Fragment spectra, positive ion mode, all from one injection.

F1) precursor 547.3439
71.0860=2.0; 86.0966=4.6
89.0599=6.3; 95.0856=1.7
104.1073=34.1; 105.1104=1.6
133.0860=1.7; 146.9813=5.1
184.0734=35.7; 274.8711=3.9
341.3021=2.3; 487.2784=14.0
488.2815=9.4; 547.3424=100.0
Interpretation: Low-mass fragments fit 104.1073 C5H14NO+, 89.0599 C4H9O2+, 86.0966 C5H12N+, 71.0860 C5H11+. tR 31.7 min.

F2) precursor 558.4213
57.0343=10.9 C3H5O+; 59.0499=100.0 C3H7O+
87.0441=2.1; 89.0605=4.6 C4H9O2+
115.0757=3.6; 117.0911=28.6 C6H13O2+
175.1331=7.6 C9H19O3+; 360.7860=2.5
362.7838=2.6; 364.7853=2.1
Interpretation: Tentatively PPG (9), CC(O)COC(C)COC(C)COC(C)COC(C)COC(C)COC(C)COC(C)COC(C)CO (C27H56O10, [M+NH4]+). Class: Organooxygen compounds. tR 31.7 min.
Possible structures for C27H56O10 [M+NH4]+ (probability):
- PPG (9), CC(O)COC(C)COC(C)COC(C)COC(C)COC(C)COC(C)COC(C)COC(C)CO: 0.58
- not listed: 0.42

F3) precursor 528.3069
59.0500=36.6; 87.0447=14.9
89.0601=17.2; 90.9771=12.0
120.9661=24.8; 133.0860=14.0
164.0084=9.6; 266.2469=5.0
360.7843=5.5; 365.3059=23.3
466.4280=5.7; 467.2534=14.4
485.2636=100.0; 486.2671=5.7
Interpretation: The ion is C25H48NNaO7P+. tR 31.8 min.

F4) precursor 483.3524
57.0344=10.5 C3H5O+; 57.0707=2.3
59.0499=100.0 C3H7O+; 71.0862=2.1
89.0602=11.4 C4H9O2+; 90.9773=2.1
101.0601=20.5 C5H9O2+; 104.1072=10.7
117.0913=19.2 C6H13O2+; 133.0863=5.3 C6H13O3+
311.2581=5.0; 341.3023=3.1
342.3087=2.0
Interpretation: Likely PPG (8), CC(O)COC(C)COC(C)COC(C)COC(C)COC(C)COC(C)COC(C)CO or a close isomer (C24H50O9, [M+H]+). Class: Organooxygen compounds. tR 31.8 min.
Possible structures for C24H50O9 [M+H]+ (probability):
- PPG (8), CC(O)COC(C)COC(C)COC(C)COC(C)COC(C)COC(C)COC(C)CO: 0.21
- CC(O)COC(C)COC(C)COC(C)COCC(C)OCC(C)OCC(C)OCC(C)O: 0.13
- not listed: 0.66

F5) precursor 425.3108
57.0343=7.2 C3H5O+; 57.0706=3.5
59.0499=100.0 C3H7O+; 69.0705=2.5
71.0860=2.5; 89.0604=5.0 C4H9O2+ (piece *COC(C)CO)
97.1014=3.0; 101.0601=17.4 C5H9O2+
115.0756=2.9; 117.0913=22.3 C6H13O2+
175.1330=3.7; 266.2483=3.8
365.1934=5.8; 411.2589=2.4
Interpretation: Likely PPG (7), CC(O)COC(C)COC(C)COC(C)COC(C)COC(C)COC(C)CO (C21H44O8, [M+H]+). Class: Organooxygen compounds. tR 31.8 min.
Possible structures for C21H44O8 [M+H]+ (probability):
- PPG (7), CC(O)COC(C)COC(C)COC(C)COC(C)COC(C)COC(C)CO: 0.71
- not listed: 0.29

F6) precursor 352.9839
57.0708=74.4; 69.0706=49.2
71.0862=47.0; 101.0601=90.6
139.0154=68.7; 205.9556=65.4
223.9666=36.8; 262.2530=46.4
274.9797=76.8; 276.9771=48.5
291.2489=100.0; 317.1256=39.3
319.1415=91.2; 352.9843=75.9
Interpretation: Low-mass fragments fit 101.0601 C5H9O2+, 71.0862 C5H11+, 69.0706 C5H9+. tR 31.8 min.

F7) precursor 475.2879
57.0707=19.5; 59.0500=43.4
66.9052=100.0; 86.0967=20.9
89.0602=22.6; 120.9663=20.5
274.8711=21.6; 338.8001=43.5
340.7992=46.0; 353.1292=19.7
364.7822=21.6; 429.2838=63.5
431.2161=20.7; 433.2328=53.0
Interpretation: Mass differences fit CH2O2 to 429.2838. Low-mass fragments fit 89.0602 C4H9O2+, 86.0967 C5H12N+. tR 31.8 min.

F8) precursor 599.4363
57.0342=13.7 C3H5O+; 57.0706=5.1 C4H9+
59.0499=100.0 C3H7O+; 89.0602=14.4 C4H9O2+
90.9773=6.4; 101.0602=20.7 C5H9O2+
115.0756=3.3; 117.0911=13.8 C6H13O2+
133.0859=3.5; 215.2065=2.9
257.2341=3.8
Interpretation: Tentatively CC(O)COC(C)COC(C)COC(C)COC(C)COCC(C)OCC(C)OCC(C)OCC(C)OCC(C)O or a related isomer (C30H62O11, [M+H]+). Class: Organooxygen compounds. tR 31.8 min.
Possible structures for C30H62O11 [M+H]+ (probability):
- PPG (10), CC(O)COC(C)COC(C)COC(C)COC(C)COC(C)COC(C)COC(C)COC(C)COC(C)CO: 0.30
- CC(O)COC(C)COC(C)COC(C)COC(C)COCC(C)OCC(C)OCC(C)OCC(C)OCC(C)O: 0.13
- not listed: 0.57

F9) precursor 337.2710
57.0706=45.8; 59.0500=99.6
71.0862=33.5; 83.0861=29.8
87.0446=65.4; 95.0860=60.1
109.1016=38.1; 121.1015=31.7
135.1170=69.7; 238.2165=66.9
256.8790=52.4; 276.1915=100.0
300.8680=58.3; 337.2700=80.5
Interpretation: Low-mass fragments fit 135.1170 C10H15+, 121.1015 C9H13+, 109.1016 C8H13+, 95.0860 C7H11+, 87.0446 C4H7O2+, 83.0861 C6H11+, 71.0862 C5H11+. tR 31.8 min.

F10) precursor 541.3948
57.0343=7.7 C3H5O+; 57.0706=3.5
59.0500=100.0 C3H7O+; 71.0862=4.5 C5H11+
89.0601=22.6 C4H9O2+; 90.9772=2.7
101.0602=20.5 C5H9O2+; 115.0756=3.5
117.0913=21.5 C6H13O2+; 133.0858=8.6 C6H13O3+
221.9517=2.5; 274.9527=3.6
360.8405=2.1
Interpretation: Tentatively PPG (9), CC(O)COC(C)COC(C)COC(C)COC(C)COC(C)COC(C)COC(C)COC(C)CO (C27H56O10, [M+H]+). Class: Organooxygen compounds. tR 31.8 min.
Possible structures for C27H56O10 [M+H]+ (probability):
- PPG (9), CC(O)COC(C)COC(C)COC(C)COC(C)COC(C)COC(C)COC(C)COC(C)CO: 0.50
- not listed: 0.50

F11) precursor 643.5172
59.0499=11.5 C3H7O+; 67.0549=4.1 C5H7+
81.0702=8.8 C6H9+; 89.0602=13.7
93.0703=3.0; 95.0860=9.3 C7H11+
101.0600=9.0 C5H9O2+; 109.1015=3.3
119.0864=3.2; 262.2527=55.2
280.2630=20.5; 500.4829=100.0 C34H62NO+
501.4879=11.0; 518.4941=22.7 C34H64NO2+
Interpretation: Tentatively CCCCCCCCCC=CCCC=CC(O)C(COP(=O)(O)CCN)NC(=O)CCCCCCCCCCCCCCC or a related isomer (C36H71N2O5P, [M+H]+). Class: Sphingolipids. tR 31.8 min.
Possible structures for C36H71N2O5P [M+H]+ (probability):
- CCCCCCCCCC=CCCC=CC(O)C(COP(=O)(O)CCN)NC(=O)CCCCCCCCCCCCCCC: 0.37
- not listed: 0.63

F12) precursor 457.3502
59.0499=4.5 C3H7O+; 69.0706=0.7 C5H9+
71.0861=0.8 C5H11+; 85.0290=4.7 C4H5O2+
89.0602=1.6; 90.9768=0.7
117.0913=0.6 C6H13O2+; 129.0524=7.7 C4H10NaO3+
133.0859=0.6; 190.9902=0.6
204.9691=0.9; 327.2895=2.0 C20H39O3+
362.7806=0.6; 457.3497=100.0 precursor
Interpretation: Likely formula C24H50O6 ([M+Na]+, ion C24H50NaO6+). This scan alone may not settle the call. tR 31.8 min.

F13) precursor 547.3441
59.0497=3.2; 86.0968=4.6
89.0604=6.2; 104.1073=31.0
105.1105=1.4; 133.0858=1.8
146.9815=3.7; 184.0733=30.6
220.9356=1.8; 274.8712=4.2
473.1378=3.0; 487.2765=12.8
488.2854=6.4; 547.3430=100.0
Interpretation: Low-mass fragments fit 104.1073 C5H14NO+, 89.0604 C4H9O2+, 86.0968 C5H12N+, 59.0497 C3H7O+. tR 31.9 min.

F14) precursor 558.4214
57.0343=8.1 C3H5O+; 59.0500=100.0 C3H7O+
85.9329=2.3; 89.0597=6.5 C4H9O2+
101.0602=2.2; 109.1018=2.1
115.0755=2.8; 117.0912=35.9 C6H13O2+
362.7817=3.4; 403.1950=2.6
496.2583=2.5
Interpretation: Tentatively PPG (9), CC(O)COC(C)COC(C)COC(C)COC(C)COC(C)COC(C)COC(C)COC(C)CO (C27H56O10, [M+NH4]+). tR 31.9 min.
Possible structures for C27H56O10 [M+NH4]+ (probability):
- PPG (9), CC(O)COC(C)COC(C)COC(C)COC(C)COC(C)COC(C)COC(C)COC(C)CO: 0.58
- not listed: 0.42

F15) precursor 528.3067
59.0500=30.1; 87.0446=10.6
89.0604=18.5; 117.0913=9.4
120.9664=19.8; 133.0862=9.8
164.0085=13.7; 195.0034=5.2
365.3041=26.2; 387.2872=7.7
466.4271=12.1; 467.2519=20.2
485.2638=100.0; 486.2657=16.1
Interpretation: The ion is C25H48NNaO7P+. tR 31.9 min.

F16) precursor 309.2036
57.0343=3.7 C3H5O+; 57.0705=3.0 C4H9+
59.0499=65.2 C3H7O+; 81.0703=2.3
95.0859=2.1; 111.0419=4.8 C4H8NaO2+
111.1171=2.8 C8H15+; 117.0913=10.0 C6H13O2+
149.0596=2.6; 181.0859=4.2
221.1509=5.6 C12H22NaO2+; 280.8488=2.8
294.8365=6.8; 309.2033=100.0 precursor
Interpretation: Tentatively 2,2,4-Trimethyl-1,3-pentadienol diisobutyrate, CC(C)C(=O)OCC(C)(C)C(OC(=O)C(C)C)C(C)C (C16H30O4, [M+Na]+). tR 31.9 min.
Possible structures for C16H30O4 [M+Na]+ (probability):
- 2,2,4-Trimethyl-1,3-pentadienol diisobutyrate, CC(C)C(=O)OCC(C)(C)C(OC(=O)C(C)C)C(C)C: 0.52
- not listed: 0.48

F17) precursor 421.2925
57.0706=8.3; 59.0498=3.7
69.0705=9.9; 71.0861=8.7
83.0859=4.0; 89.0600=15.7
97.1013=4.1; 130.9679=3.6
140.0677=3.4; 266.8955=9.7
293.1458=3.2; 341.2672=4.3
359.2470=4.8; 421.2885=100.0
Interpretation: Low-mass fragments fit 97.1013 C7H13+, 89.0600 C4H9O2+, 83.0859 C6H11+, 71.0861 C5H11+, 69.0705 C5H9+, 59.0498 C3H7O+. tR 31.9 min.

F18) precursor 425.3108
57.0343=7.6 C3H5O+; 57.0706=3.5
59.0499=100.0 C3H7O+; 71.0861=3.2
81.0704=2.6; 89.0601=4.1 C4H9O2+ (piece *COC(C)CO)
97.1015=2.5; 101.0601=15.3 C5H9O2+
115.0755=3.9; 117.0913=20.7 C6H13O2+
175.1332=3.0; 266.2487=3.5
365.1922=6.2; 411.2575=2.3
Interpretation: Likely PPG (7), CC(O)COC(C)COC(C)COC(C)COC(C)COC(C)COC(C)CO (C21H44O8, [M+H]+). Class: Organooxygen compounds. tR 31.9 min.
Possible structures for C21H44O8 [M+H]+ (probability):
- PPG (7), CC(O)COC(C)COC(C)COC(C)COC(C)COC(C)COC(C)CO: 0.71
- not listed: 0.29

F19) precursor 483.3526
57.0343=9.2 C3H5O+; 59.0499=100.0 C3H7O+
69.0706=2.1; 89.0601=10.5 C4H9O2+
90.9771=2.0; 99.0807=2.1
101.0601=22.2 C5H9O2+; 104.1074=9.4
115.0755=3.6; 117.0912=22.1 C6H13O2+
133.0857=4.4 C6H13O3+; 311.2588=4.4
342.3080=4.8
Interpretation: Likely PPG (8), CC(O)COC(C)COC(C)COC(C)COC(C)COC(C)COC(C)COC(C)CO or a close isomer (C24H50O9, [M+H]+). tR 31.9 min.
Possible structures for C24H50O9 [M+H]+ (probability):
- PPG (8), CC(O)COC(C)COC(C)COC(C)COC(C)COC(C)COC(C)COC(C)CO: 0.21
- CC(O)COC(C)COC(C)COC(C)COCC(C)OCC(C)OCC(C)OCC(C)O: 0.12
- not listed: 0.67

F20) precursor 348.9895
57.0707=5.1 C4H9+; 67.0219=11.7
67.0258=10.2; 67.0548=6.2 C5H7+
69.0705=12.3 C5H9+; 71.0860=6.6 C5H11+
109.1015=6.0 C8H13+; 139.0154=44.3
196.9744=21.6; 215.0233=11.1 C6H13ClO4P+
272.8741=17.0; 272.9820=100.0 C6H13Cl2NaO4P+
340.7996=5.4; 348.9901=70.1 precursor
Interpretation: Likely Tris(1-chloro-2-propyl)phosphate, CC(CCl)OP(=O)(OC(C)CCl)OC(C)CCl or a close isomer (C9H18Cl3O4P, [M+Na]+). Class: Organic phosphoric acids and derivatives. tR 31.9 min.
Possible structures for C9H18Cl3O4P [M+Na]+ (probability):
- Tris(1-chloro-2-propyl)phosphate, CC(CCl)OP(=O)(OC(C)CCl)OC(C)CCl: 0.45
- Tris(3-chloropropyl) phosphate, O=P(OCCCCl)(OCCCCl)OCCCCl: 0.09
- Tris(2-chloropropyl) phosphate, CC(Cl)COP(=O)(OCC(C)Cl)OCC(C)Cl: 0.06
- bis(1-chloropropan-2-yl) 2-chloropropyl phosphate, CC(Cl)COP(=O)(OC(C)CCl)OC(C)CCl: 0.05
- not listed: 0.35

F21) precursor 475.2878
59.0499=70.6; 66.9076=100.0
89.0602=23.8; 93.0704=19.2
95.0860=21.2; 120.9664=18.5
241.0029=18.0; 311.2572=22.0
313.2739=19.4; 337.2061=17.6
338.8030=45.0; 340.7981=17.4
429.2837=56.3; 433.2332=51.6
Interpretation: Mass differences fit CH2O2 to 429.2837. Low-mass fragments fit 95.0860 C7H11+, 93.0704 C7H9+, 89.0602 C4H9O2+. tR 31.9 min.

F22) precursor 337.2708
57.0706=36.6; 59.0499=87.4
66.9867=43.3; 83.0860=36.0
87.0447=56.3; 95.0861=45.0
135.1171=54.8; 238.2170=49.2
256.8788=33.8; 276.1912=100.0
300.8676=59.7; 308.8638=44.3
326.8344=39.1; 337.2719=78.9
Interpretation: Low-mass fragments fit 135.1171 C10H15+, 95.0861 C7H11+, 87.0447 C4H7O2+, 83.0860 C6H11+. tR 31.9 min.

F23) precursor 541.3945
57.0343=7.2 C3H5O+; 57.0707=7.5 C4H9+
59.0499=100.0 C3H7O+; 71.0862=3.4
89.0602=15.3 C4H9O2+; 90.9772=3.1
99.0810=2.5; 101.0601=18.1 C5H9O2+
115.0759=2.6; 117.0914=20.5 C6H13O2+
133.0861=9.6 C6H13O3+; 475.7350=2.1
497.2840=2.0
Interpretation: Likely PPG (9), CC(O)COC(C)COC(C)COC(C)COC(C)COC(C)COC(C)COC(C)COC(C)CO or a close isomer (C27H56O10, [M+H]+). tR 31.9 min.
Possible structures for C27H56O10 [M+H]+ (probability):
- PPG (9), CC(O)COC(C)COC(C)COC(C)COC(C)COC(C)COC(C)COC(C)COC(C)CO: 0.36
- not listed: 0.64

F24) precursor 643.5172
59.0498=11.1 C3H7O+; 71.0861=3.3
81.0705=4.1 C6H9+; 87.0443=3.4
89.0602=11.5; 95.0859=9.6 C7H11+
101.0602=4.5 C5H9O2+; 103.0758=3.1
262.2530=59.1 C18H32N+; 280.2637=22.3 C18H34NO+
500.4826=100.0; 501.4855=12.8
518.4940=26.3 C34H64NO2+; 519.4981=4.0
Interpretation: The ion is C36H72N2O5P+. Class: Sphingolipids. tR 31.9 min.

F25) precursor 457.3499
57.0705=1.2 C4H9+; 59.0498=3.3 C3H7O+
71.0860=0.8 C5H11+; 85.0289=8.5 C4H5O2+
89.0604=1.0; 90.9769=1.1
117.0910=0.6 C6H13O2+; 129.0523=7.2 C4H10NaO3+
204.9691=1.2; 327.2899=0.7 C20H39O3+
336.8058=0.6; 362.7843=0.8
411.2182=0.6; 457.3495=100.0 precursor
Interpretation: Likely formula C24H50O6 ([M+Na]+, ion C24H50NaO6+). This scan alone may not settle the call. tR 31.9 min.

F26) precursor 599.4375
57.0343=8.6 C3H5O+; 57.0708=4.6 C4H9+
59.0499=100.0 C3H7O+; 71.0861=5.3 C5H11+
85.1017=3.8; 89.0605=16.1 C4H9O2+
90.9770=3.4; 101.0601=20.7 C5H9O2+
104.1076=3.2; 115.0754=2.9
117.0912=17.2 C6H13O2+; 133.0862=4.0
184.0745=3.7; 366.8375=2.6
Interpretation: Tentatively CC(O)COC(C)COC(C)COC(C)COC(C)COCC(C)OCC(C)OCC(C)OCC(C)OCC(C)O or a related isomer (C30H62O11, [M+H]+). Class: Organooxygen compounds. tR 31.9 min.
Possible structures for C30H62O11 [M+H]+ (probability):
- PPG (10), CC(O)COC(C)COC(C)COC(C)COC(C)COC(C)COC(C)COC(C)COC(C)COC(C)CO: 0.30
- CC(O)COC(C)COC(C)COC(C)COC(C)COCC(C)OCC(C)OCC(C)OCC(C)OCC(C)O: 0.13
- not listed: 0.57

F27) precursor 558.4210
53.9285=2.1; 57.0344=4.0 C3H5O+
59.0499=100.0 C3H7O+; 64.9863=2.1
89.0602=2.6; 117.0912=36.8 C6H13O2+
175.1331=2.4; 320.2055=2.6
335.9737=2.4; 360.7804=3.2
Interpretation: Tentatively PPG (9), CC(O)COC(C)COC(C)COC(C)COC(C)COC(C)COC(C)COC(C)COC(C)CO (C27H56O10, [M+NH4]+). tR 32.0 min.
Possible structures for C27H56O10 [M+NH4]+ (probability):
- PPG (9), CC(O)COC(C)COC(C)COC(C)COC(C)COC(C)COC(C)COC(C)COC(C)CO: 0.58
- not listed: 0.42

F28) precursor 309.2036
57.0343=4.5 C3H5O+; 59.0499=63.1 C3H7O+
95.0860=2.3; 107.0492=3.5 C7H7O+
111.0420=5.2 C4H8NaO2+; 111.1170=3.1 C8H15+
117.0912=10.3 C6H13O2+; 149.0597=2.4
181.0859=5.2; 221.1510=6.4 C12H22NaO2+
232.8361=2.0; 280.8485=2.3
294.8356=8.1; 309.2033=100.0 precursor
Interpretation: Tentatively 2,2,4-Trimethyl-1,3-pentadienol diisobutyrate, CC(C)C(=O)OCC(C)(C)C(OC(=O)C(C)C)C(C)C (C16H30O4, [M+Na]+). tR 32.0 min.
Possible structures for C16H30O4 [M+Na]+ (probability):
- 2,2,4-Trimethyl-1,3-pentadienol diisobutyrate, CC(C)C(=O)OCC(C)(C)C(OC(=O)C(C)C)C(C)C: 0.52
- not listed: 0.48

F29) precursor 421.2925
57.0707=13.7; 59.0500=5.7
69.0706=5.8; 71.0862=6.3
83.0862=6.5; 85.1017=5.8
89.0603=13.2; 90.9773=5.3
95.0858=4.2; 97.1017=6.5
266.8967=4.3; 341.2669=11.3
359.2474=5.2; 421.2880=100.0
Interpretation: Low-mass fragments fit 97.1017 C7H13+, 95.0858 C7H11+, 89.0603 C4H9O2+, 85.1017 C6H13+, 83.0862 C6H11+, 71.0862 C5H11+, 69.0706 C5H9+. tR 32.0 min.

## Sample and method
Organism: Bathymodiolus gladius
Acquired on: Q Exactive
Preparation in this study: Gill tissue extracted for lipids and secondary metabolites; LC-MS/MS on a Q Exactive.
Material: gill tissue
Study: Bathymodiolus comp
Keywords: metabolomics
MassIVE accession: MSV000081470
